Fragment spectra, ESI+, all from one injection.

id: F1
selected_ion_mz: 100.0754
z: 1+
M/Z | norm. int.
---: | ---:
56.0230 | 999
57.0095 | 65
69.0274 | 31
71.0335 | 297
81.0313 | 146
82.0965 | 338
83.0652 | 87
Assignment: Best ion formula, uncertain: C5H10NO+. A better scan would help confirm this. Some main peaks are unassigned, so the spectrum may be mixed. It comes off at 508 s.

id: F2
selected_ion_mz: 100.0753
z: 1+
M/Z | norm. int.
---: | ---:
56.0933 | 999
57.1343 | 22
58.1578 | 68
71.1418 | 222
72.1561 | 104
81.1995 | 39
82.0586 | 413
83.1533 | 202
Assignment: Best ion formula, uncertain: C5H10NO+. A better scan would help confirm this. Some main peaks are unassigned, so the spectrum may be mixed. It comes off at 513 s.

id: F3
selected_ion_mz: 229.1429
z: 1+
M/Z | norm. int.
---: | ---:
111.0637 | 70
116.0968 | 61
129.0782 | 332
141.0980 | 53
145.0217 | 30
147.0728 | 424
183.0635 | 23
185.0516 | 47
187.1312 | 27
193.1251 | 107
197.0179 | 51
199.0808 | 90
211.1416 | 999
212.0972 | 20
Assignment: Best ion formula, uncertain: C12H21O4+. A better scan would help confirm this. Some main peaks are unassigned, so the spectrum may be mixed. It comes off at 514 s.

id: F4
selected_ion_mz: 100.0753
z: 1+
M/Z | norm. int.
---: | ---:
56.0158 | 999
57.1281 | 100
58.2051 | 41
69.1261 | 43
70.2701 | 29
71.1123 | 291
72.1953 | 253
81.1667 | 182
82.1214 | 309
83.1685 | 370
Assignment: The ion is C5H10NO+. A better scan would help confirm this. Some main peaks are unassigned, so the spectrum may be mixed. It comes off at 521 s.

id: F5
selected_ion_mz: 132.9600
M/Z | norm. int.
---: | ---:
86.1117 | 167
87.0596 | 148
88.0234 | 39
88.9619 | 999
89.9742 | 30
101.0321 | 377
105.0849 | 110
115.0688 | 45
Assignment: Likely inorganic or metal-containing ion. A better scan would help confirm this. Estimated probability 0.78. It comes off at 522 s.

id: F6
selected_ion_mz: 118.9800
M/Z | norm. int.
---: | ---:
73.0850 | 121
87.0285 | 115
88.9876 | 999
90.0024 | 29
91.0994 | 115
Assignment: Likely inorganic or metal-containing ion. A better scan would help confirm this. Estimated probability 0.78. It comes off at 522 s.

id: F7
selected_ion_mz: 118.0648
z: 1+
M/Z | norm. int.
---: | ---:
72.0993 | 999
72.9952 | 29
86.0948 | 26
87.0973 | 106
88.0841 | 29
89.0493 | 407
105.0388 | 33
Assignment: Best ion formula, uncertain: C8H8N+. A better scan would help confirm this. Some main peaks are unassigned, so the spectrum may be mixed. It comes off at 535 s.

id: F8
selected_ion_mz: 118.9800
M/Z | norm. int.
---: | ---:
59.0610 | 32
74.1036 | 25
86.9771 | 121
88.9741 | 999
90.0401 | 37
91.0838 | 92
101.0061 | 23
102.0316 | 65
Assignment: Likely inorganic or metal-containing ion. A better scan would help confirm this. Estimated probability 0.78. It comes off at 547 s.

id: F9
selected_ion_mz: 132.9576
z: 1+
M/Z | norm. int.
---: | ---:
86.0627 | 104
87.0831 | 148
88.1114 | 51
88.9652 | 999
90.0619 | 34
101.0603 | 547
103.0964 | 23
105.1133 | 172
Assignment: Likely inorganic or metal-containing ion. A better scan would help confirm this. Estimated probability 0.78. It comes off at 547 s.

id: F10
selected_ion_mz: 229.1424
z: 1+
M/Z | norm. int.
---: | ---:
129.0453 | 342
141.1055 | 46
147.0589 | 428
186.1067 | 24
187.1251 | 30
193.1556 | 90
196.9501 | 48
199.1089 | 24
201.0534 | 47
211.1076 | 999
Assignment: Best ion formula, uncertain: C12H21O4+. A better scan would help confirm this. Some main peaks are unassigned, so the spectrum may be mixed. It comes off at 564 s.

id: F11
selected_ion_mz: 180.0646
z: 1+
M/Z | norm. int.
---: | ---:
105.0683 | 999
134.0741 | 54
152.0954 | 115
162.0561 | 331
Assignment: [M+H]+ of C9H9NO3; best candidate, uncertain: Hippuric acid, O=C(O)CNC(=O)c1ccccc1. A better scan would help confirm this. Estimated probability 0.63. It comes off at 566 s.
Ranked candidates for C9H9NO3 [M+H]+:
Hippuric acid, O=C(O)CNC(=O)c1ccccc1 (0.63)
other (0.37)

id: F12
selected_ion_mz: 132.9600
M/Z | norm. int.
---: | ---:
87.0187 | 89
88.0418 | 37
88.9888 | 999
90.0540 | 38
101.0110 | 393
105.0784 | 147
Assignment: Likely inorganic or metal-containing ion. A better scan would help confirm this. Estimated probability 0.78. It comes off at 576 s.

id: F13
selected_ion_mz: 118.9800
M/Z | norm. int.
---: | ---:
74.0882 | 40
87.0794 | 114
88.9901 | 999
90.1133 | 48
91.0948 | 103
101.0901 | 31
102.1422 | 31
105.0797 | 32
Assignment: Likely inorganic or metal-containing ion. A better scan would help confirm this. Estimated probability 0.78. It comes off at 584 s.

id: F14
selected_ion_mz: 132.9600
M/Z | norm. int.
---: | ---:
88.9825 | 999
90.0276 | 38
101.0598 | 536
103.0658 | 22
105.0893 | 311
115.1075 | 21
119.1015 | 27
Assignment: Likely inorganic or metal-containing ion. A better scan would help confirm this. Estimated probability 0.78. It comes off at 602 s.

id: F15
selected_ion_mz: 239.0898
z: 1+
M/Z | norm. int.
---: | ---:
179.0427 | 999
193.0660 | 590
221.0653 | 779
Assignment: Best ion formula, uncertain: C12H15O5+. A better scan would help confirm this. Some main peaks are unassigned, so the spectrum may be mixed. It comes off at 611 s.

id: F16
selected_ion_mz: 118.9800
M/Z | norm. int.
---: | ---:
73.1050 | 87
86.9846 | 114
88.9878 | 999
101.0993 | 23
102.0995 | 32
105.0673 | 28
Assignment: Likely inorganic or metal-containing ion. A better scan would help confirm this. Estimated probability 0.78. It comes off at 626 s.

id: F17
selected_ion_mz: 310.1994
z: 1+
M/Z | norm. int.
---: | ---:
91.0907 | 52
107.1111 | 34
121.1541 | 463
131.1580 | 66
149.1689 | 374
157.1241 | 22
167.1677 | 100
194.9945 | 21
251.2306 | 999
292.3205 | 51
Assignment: Best ion formula, uncertain: C15H29NNaO4+. This ion alone may not settle the call. Some main peaks are unassigned, so the spectrum may be mixed. It comes off at 629 s.

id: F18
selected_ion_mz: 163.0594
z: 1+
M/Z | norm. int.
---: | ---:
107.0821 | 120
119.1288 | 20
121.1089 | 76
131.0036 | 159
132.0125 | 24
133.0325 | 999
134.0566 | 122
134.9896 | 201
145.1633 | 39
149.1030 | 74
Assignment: Best ion formula, uncertain: C6H11O5+. A better scan would help confirm this. Some main peaks are unassigned, so the spectrum may be mixed. It comes off at 633 s.

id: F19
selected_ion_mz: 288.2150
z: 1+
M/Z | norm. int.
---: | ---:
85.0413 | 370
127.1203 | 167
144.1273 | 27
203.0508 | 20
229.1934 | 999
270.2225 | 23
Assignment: Best ion formula, uncertain: C15H30NO4+. A better scan would help confirm this. Some main peaks are unassigned, so the spectrum may be mixed. It comes off at 633 s.

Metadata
Species: Homo sapiens
Acquired on: LTQ Orbitrap Velos (Thermo Scientific)
Material: maternal plasma
Dataset: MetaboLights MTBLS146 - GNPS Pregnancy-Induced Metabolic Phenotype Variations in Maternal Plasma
Keywords: Homo sapiens
